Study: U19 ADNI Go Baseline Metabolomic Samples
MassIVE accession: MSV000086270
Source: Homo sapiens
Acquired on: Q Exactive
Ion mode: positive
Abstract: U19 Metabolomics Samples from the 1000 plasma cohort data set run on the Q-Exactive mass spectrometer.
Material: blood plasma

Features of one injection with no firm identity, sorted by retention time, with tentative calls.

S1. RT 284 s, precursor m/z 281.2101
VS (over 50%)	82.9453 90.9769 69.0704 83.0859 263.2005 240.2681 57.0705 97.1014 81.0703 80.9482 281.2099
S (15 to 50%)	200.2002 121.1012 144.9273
Precursor loses H2O to 263.2005. By mass alone: 121.1012 C9H13+, 97.1014 C7H13+, 83.0859 C6H11+, 81.0703 C6H9+.

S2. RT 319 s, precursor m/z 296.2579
VS (over 50%)	279.2314 [C18H31O2+] 109.1013 [C8H13+] 90.9770 69.0704 [C5H9+] 82.9452 57.0705 [C4H9+] 81.0703 [C6H9+] 95.0858 [C7H11+] 71.0861 [C5H11+] 80.9483
S (15 to 50%)	83.0859 [C6H11+] 97.1014 [C7H13+] 67.0547 [C5H7+] 254.2837
Composition C18H34NO2+; not identified further.

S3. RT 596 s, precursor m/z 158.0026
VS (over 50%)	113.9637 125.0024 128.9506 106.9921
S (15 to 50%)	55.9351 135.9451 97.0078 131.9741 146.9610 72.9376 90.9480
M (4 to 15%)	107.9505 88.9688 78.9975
Reads as inorganic or metal-containing ion. This scan alone may not settle the call.
